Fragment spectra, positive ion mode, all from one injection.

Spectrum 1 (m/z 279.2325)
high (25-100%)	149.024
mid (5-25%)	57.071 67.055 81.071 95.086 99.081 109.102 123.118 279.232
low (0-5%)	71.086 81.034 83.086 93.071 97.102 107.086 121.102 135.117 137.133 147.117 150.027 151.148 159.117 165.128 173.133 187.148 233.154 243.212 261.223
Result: Ion formula C18H31O2+; adduct and structure open. Some main peaks are unassigned, so the spectrum may be mixed. Retention 1115 s.

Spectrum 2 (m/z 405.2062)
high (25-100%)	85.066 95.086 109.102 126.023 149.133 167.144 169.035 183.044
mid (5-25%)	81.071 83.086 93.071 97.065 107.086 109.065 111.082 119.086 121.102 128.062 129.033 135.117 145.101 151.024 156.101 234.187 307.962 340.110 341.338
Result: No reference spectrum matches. No confident formula. Low-mass fragments fit 149.133 C11H17+, 135.117 C10H15+, 121.102 C9H13+, 119.086 C9H11+, 109.102 C8H13+, 107.086 C8H11+, 97.065 C6H9O+, 95.086 C7H11+, 93.071 C7H9+, 85.066 C5H9O+, 83.086 C6H11+, 81.071 C6H9+. Retention 1119 s.

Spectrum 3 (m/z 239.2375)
high (25-100%)	69.071 [C5H9+] 81.071 [C6H9+] 83.086 [C6H11+] 95.086 [C7H11+] 97.102 [C7H13+] 109.102 [C8H13+] 111.117 [C8H15+] 123.117 [C9H15+] 139.112 [C9H15O+] 147.117 157.123 165.128 179.180 [C13H23+ loss of C3H8O] 203.180 221.190
mid (5-25%)	55.055 [C4H7+] 57.071 [C4H9+] 97.065 [C6H9O+] 107.086 [C8H11+] 111.081 [C7H11O+] 119.086 121.102 [C9H13+] 129.091 133.102 143.107 161.133 163.148 177.164 [C13H21+ loss of C3H10O]
Result: Ion formula probably C16H31O+. Estimated probability 0.59. Retention 1107 s.
Ranked candidates for C16H30O [M+H]+: 0.14 Hexadec-8-en-2-one, CCCCCCCC=CCCCCCC(C)=O; 0.08 Hexadec-10-en-2-one, CCCCCC=CCCCCCCCC(C)=O; 0.07 Hexadec-12-en-2-one, CCCC=CCCCCCCCCCC(C)=O; 0.04 3,5,7,9-tetramethyldodec-3-en-2-one, CCCC(C)CC(C)CC(C)C=C(C)C(C)=O; 0.67 none of these

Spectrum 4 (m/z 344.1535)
high (25-100%)	177.128 [C12H17O+] 191.143 [C13H19O+] 193.159 [C13H21O+] 219.139 [C14H19O2+] 344.153 [C16H26NO5S+ (precursor)]
mid (5-25%)	89.060 [C4H9O2+] 126.022 [C2H8NO3S+] 133.087 [C6H13O3+] 135.081 [C9H11O+] 159.117 [C12H15+] 298.149 [C15H24NO3S+ loss of CH2O2] 326.143 [C16H24NO4S+ loss of H2O]
low (0-5%)	51.934 95.086 107.086 109.102 119.086 [C9H11+] 133.102 247.169
Result: Ion formula probably C16H26NO5S+. Estimated probability 0.77. Retention 1116 s.

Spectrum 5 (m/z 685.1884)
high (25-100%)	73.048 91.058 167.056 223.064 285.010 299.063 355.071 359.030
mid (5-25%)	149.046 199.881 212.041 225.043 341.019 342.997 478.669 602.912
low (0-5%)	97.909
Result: Likely siloxane background ion. Estimated probability 0.95. Retention 1111 s.

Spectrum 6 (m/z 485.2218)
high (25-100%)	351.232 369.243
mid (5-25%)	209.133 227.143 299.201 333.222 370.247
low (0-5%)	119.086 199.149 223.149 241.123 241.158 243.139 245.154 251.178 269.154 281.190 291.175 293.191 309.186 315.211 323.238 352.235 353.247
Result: Ion formula probably C24H37O8S+. Retention 1116 s.

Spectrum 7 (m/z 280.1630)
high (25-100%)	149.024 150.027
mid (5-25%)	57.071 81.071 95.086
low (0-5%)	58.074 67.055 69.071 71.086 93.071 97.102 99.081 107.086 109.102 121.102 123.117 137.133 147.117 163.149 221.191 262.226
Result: Tentatively Dibutyl phthalate, CCCCOC(=O)c1ccccc1C(=O)OCCCC or a related isomer (C16H22O4, [M+H]+). Likely class: Benzene and substituted derivatives. What was isolated is the M+1 isotope of that ion. Estimated probability 0.62. Retention 1108 s.

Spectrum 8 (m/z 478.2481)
high (25-100%)	95.086 [C7H11+] 109.102 [C8H13+] 123.117 [C9H15+] 126.022 [C2H8NO3S+] 248.060 [C9H14NO5S+]
mid (5-25%)	81.071 [C6H9+] 97.066 [C6H9O+] 107.086 [C8H11+] 119.086 [C9H11+] 121.102 [C9H13+] 123.045 [C7H7O2+] 123.081 [C8H11O+] 133.102 [C10H13+] 135.081 [C9H11O+] 135.117 [C10H15+] 147.117 [C11H15+] 151.076 [C9H11O2+] 151.112 [C10H15O+] 175.149 [C13H19+] 189.165 [C14H21+] 207.175 [C14H23O+] 218.048 [C8H12NO4S+] 230.049 [C9H12NO4S+] 253.195 [C19H25+] 276.093 281.192 [C20H25O+] 327.271 424.215
Result: Ion formula probably C22H40NO8S+. Estimated probability 0.78. Retention 1118 s.

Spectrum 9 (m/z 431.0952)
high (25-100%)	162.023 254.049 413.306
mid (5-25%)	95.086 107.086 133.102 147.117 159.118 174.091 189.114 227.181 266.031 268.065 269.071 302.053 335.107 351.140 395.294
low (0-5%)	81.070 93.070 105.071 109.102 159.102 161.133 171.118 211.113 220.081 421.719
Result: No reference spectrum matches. No confident formula. Losses from the precursor: C5H7NO3 to 302.053. Low-mass fragments fit 159.118 C12H15+, 147.117 C11H15+, 133.102 C10H13+, 107.086 C8H11+, 95.086 C7H11+. Retention 1114 s.

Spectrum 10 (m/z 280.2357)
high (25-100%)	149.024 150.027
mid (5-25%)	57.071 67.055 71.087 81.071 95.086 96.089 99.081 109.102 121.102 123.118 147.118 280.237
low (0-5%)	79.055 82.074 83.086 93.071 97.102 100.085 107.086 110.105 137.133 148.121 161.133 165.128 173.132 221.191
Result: Ion formula C18H31O2+; adduct and structure open. What was isolated is the M+1 isotope of that ion. Retention 1109 s.

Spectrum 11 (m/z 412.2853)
high (25-100%)	277.217 [C18H29O2+] 295.227 [C18H31O3+] 335.237 [C24H31O+ loss of C2H7NO2] 353.250 [C24H33O2+ loss of C2H5NO] 359.187 371.257 377.200
mid (5-25%)	67.055 [C5H7+] 81.071 [C6H9+] 93.071 [C7H9+] 95.086 [C7H11+] 97.065 [C6H9O+] 99.081 [C6H11O+] 107.087 [C8H11+] 109.102 [C8H13+] 121.102 [C9H13+] 135.117 [C10H15+] 139.112 [C9H15O+] 155.107 [C9H15O2+] 161.132 [C12H17+] 181.122 231.212 [C17H27+] 249.222 [C17H29O+] 259.206 [C18H27O+] 317.228 [C24H29+ loss of C2H9NO3]
low (0-5%)	149.134 [C11H17+] 225.164 [C17H21+] 313.216 [C21H29O2+ loss of C5H9NO]
Result: Ion formula probably C26H38NO3+. Estimated probability 0.83. Retention 1113 s.

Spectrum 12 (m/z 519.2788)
high (25-100%)	169.102 [C13H13+] 299.063 363.267 371.260 [C24H35O3+] 381.279 [C26H37O2+] 421.313 [C29H41O2+ loss of H2O4S] 439.322 [C29H43O3+ loss of SO3]
mid (5-25%)	95.087 [C7H11+] 105.071 [C8H9+] 109.102 [C8H13+] 119.086 [C9H11+] 121.102 [C9H13+] 125.097 [C8H13O+] 127.112 [C8H15O+] 133.102 [C10H13+] 137.097 [C9H13O+] 145.102 [C11H13+] 147.118 [C11H15+] 159.117 [C12H15+] 167.056 [C5H11O6+] 171.118 [C13H15+] 187.151 211.150 [C16H19+] 239.181 [C18H23+] 253.195 [C19H25+] 372.262 403.301 415.318
Result: Ion formula probably C29H43O6S+. Estimated probability 0.57. Retention 1110 s.

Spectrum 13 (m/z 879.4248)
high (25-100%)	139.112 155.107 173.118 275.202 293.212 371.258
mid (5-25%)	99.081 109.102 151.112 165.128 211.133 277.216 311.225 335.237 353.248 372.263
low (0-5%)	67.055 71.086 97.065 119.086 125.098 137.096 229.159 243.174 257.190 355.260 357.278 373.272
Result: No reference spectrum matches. No confident formula. Low-mass fragments fit 109.102 C8H13+, 99.081 C6H11O+. Retention 1112 s.

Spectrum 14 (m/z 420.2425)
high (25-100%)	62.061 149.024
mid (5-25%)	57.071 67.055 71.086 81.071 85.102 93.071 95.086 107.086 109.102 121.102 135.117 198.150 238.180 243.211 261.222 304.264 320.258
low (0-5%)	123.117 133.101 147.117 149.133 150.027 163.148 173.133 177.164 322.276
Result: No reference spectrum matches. Candidate ion formulas, none certain: C20H38NO6S+ 0.45. Low-mass fragments fit 135.117 C10H15+, 121.102 C9H13+, 109.102 C8H13+, 107.086 C8H11+, 95.086 C7H11+, 93.071 C7H9+, 85.102 C6H13+, 81.071 C6H9+, 71.086 C5H11+, 67.055 C5H7+, 62.061 C2H8NO+, 57.071 C4H9+. Retention 1107 s.

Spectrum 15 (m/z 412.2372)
high (25-100%)	95.086 [C7H11+] 99.081 [C6H11O+] 139.113 [C9H15O+] 231.211 [C17H27+] 277.217 295.228 353.247
mid (5-25%)	67.055 [C5H7+] 81.071 [C6H9+] 83.086 [C6H11+] 93.071 [C7H9+] 107.086 [C8H11+] 109.102 [C8H13+] 119.086 [C9H11+] 121.102 [C9H13+] 125.096 [C8H13O+] 133.102 [C10H13+] 135.117 [C10H15+] 149.133 [C11H17+] 151.113 [C10H15O+] 173.118 [C9H17O3+] 185.133 [C14H17+] 249.223 [C17H29O+] 313.216 335.238 359.189 [C18H31O5S+ loss of 2 H2O + NH3] 371.258 377.197
Result: Ion formula probably C18H38NO7S+. This scan alone may not settle the call. Estimated probability 0.71. Retention 1113 s.

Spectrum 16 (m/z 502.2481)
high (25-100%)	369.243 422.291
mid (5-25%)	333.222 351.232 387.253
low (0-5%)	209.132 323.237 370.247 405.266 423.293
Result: Ion formula C24H40NO8S+; adduct and structure open. Retention 1117 s.

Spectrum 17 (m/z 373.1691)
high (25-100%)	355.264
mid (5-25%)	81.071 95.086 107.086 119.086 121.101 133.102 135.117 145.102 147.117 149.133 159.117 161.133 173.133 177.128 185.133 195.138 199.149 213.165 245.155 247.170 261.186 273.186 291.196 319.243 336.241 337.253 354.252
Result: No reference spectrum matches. No confident formula. Low-mass fragments fit 173.133 C13H17+, 161.133 C12H17+, 159.117 C12H15+, 149.133 C11H17+, 147.117 C11H15+, 145.102 C11H13+, 135.117 C10H15+, 133.102 C10H13+, 121.101 C9H13+, 119.086 C9H11+, 107.086 C8H11+, 95.086 C7H11+, 81.071 C6H9+. Retention 1108 s.

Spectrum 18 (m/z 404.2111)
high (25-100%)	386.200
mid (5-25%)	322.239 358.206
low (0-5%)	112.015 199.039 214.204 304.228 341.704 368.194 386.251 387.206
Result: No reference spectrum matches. Candidate ion formulas, none certain: C19H34NO6S+ 0.47. Losses from the precursor: H2O to 386.200, CH2O2 to 358.206. Retention 1111 s.

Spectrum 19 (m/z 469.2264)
high (25-100%)	81.071 [C6H9+] 95.086 [C7H11+] 98.985 157.102 [C12H13+] 335.237 353.248 371.258 [C24H35O3+ loss of H2O4S]
mid (5-25%)	105.070 [C8H9+] 107.086 [C8H11+] 109.102 [C8H13+] 119.086 [C9H11+] 121.102 [C9H13+] 123.081 [C8H11O+] 133.101 [C10H13+] 135.117 [C10H15+] 145.102 [C11H13+] 147.117 [C11H15+] 159.119 [C12H15+] 171.117 [C13H15+] 173.133 [C13H17+] 185.133 [C14H17+] 197.133 [C15H17+] 199.149 [C15H19+] 201.165 [C15H21+] 229.158 241.159 [C17H21O+] 317.226 325.256
Result: Ion formula probably C24H37O7S+. Estimated probability 0.59. Retention 1115 s.
Ranked candidates for C24H38O8S [M+H-H2O]+: 0.43 CC(CCC(=O)O)C1CCC2C3C(OS(=O)(=O)O)CC4CC(=O)CCC4(C)C3CC(O)C12C; 0.57 none of these

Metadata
Organism: Mus musculus
MS platform: Q-Exactive
Preparation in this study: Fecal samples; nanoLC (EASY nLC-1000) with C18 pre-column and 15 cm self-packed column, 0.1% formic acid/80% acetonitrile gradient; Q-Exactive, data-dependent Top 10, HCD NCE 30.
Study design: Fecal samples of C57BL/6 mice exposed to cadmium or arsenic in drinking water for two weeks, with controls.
Strain: C57BL/6
Method: nanoLC Q-Exactive positive DDA
Time: 2 weeks exposure
Material: feces
Medium: drinking water
Title: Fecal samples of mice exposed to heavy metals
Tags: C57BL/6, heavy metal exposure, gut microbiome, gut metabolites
